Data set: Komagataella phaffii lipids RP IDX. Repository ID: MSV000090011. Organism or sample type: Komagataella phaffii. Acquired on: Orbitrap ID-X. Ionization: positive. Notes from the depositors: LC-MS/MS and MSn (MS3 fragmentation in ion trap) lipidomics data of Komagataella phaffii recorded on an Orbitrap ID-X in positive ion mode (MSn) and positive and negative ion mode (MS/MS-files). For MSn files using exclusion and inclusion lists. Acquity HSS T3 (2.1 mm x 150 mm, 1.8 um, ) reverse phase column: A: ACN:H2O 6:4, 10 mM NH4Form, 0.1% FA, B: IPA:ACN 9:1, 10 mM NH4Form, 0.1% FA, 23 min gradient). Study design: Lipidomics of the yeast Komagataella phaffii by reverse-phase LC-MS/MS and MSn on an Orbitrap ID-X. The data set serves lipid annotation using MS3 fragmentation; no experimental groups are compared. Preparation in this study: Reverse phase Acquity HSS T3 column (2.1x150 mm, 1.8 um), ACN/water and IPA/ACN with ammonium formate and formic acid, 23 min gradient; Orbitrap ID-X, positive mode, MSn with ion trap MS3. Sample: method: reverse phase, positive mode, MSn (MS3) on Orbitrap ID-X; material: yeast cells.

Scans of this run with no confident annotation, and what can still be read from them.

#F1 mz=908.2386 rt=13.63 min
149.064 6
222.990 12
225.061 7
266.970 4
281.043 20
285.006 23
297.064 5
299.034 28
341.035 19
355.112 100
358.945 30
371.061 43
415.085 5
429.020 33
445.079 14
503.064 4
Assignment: Reads as siloxane background ion. A better scan would help confirm this.

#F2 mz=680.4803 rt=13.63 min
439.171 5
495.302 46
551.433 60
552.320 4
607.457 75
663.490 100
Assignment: Best ion formula, uncertain: C42H67NO4P+. This ion alone may not settle the call.

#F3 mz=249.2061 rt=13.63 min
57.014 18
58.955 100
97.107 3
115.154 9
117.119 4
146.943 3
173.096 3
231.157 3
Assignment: Composition C13H29O4+; not identified further. A better scan would help confirm this. Some main peaks are unassigned, so the spectrum may be mixed.

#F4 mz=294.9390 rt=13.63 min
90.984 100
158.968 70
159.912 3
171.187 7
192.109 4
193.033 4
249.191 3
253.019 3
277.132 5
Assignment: Reads as inorganic or metal-containing ion.

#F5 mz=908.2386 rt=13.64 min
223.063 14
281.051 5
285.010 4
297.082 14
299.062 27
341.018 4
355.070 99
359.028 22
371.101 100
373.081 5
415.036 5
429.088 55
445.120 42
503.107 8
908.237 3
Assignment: Reads as siloxane background ion.

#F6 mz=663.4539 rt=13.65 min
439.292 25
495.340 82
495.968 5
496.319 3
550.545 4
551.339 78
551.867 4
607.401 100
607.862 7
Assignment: Composition C42H64O4P+; not identified further. A better scan would help confirm this.

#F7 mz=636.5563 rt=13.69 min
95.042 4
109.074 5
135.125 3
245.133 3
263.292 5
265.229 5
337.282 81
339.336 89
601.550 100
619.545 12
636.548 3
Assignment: Composition C39H74NO5+; not identified further. A better scan would help confirm this. Some main peaks are unassigned, so the spectrum may be mixed.

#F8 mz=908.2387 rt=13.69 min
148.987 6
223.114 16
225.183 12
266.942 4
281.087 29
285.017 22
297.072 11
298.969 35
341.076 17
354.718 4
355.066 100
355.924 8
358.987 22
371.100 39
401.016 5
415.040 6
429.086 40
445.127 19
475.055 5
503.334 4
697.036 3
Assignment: Reads as siloxane background ion. A better scan would help confirm this.

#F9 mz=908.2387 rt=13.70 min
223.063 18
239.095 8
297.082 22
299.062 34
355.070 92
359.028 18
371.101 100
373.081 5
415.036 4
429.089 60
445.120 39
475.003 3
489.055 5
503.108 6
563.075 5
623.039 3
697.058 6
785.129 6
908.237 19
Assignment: Reads as siloxane background ion.

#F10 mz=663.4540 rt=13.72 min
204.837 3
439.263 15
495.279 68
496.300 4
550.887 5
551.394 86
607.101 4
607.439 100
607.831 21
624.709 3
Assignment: Composition C42H64O4P+; not identified further. A better scan would help confirm this. Some main peaks are unassigned, so the spectrum may be mixed.

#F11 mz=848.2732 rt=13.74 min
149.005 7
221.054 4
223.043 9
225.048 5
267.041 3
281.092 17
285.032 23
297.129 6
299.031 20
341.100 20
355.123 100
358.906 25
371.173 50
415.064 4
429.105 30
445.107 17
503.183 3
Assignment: Reads as siloxane background ion. A better scan would help confirm this.

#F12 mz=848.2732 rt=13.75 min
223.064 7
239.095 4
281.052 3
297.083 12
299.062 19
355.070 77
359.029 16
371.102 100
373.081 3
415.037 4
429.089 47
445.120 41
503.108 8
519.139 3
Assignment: Reads as siloxane background ion.

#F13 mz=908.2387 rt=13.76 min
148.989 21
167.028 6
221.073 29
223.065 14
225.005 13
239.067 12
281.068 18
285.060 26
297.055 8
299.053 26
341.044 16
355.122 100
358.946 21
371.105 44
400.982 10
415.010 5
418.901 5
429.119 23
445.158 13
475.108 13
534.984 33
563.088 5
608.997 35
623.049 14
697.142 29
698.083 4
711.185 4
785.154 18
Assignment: Reads as siloxane background ion. A better scan would help confirm this.

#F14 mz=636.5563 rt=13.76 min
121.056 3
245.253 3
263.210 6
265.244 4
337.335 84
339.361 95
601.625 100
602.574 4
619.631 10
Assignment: Best ion formula, uncertain: C39H74NO5+. A better scan would help confirm this.

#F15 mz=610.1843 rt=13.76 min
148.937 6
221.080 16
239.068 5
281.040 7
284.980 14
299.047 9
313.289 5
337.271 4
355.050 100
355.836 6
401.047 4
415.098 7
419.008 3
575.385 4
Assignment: Reads as siloxane background ion. A better scan would help confirm this.

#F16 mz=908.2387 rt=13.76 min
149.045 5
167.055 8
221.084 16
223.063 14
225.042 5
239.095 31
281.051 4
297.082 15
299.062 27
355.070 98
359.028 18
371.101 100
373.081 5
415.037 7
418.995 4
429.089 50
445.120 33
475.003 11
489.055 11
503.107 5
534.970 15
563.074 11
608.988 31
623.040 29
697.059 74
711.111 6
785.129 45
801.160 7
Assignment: Reads as siloxane background ion. A better scan would help confirm this.

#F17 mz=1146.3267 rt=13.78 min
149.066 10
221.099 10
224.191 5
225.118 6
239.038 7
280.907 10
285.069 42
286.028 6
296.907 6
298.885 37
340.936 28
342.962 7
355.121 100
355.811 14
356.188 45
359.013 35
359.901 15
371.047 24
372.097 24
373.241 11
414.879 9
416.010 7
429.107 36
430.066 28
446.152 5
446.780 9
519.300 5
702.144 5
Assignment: Reads as siloxane background ion. A better scan would help confirm this.

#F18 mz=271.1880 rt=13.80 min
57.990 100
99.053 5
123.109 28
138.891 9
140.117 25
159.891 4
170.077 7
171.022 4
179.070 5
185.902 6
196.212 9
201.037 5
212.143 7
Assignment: Composition C13H28NaO4+; not identified further. This ion alone may not settle the call. Some main peaks are unassigned, so the spectrum may be mixed.

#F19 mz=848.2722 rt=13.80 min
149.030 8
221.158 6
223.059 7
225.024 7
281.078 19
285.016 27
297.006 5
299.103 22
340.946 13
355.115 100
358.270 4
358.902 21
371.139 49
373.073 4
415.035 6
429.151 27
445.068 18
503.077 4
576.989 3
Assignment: Reads as siloxane background ion. A better scan would help confirm this.
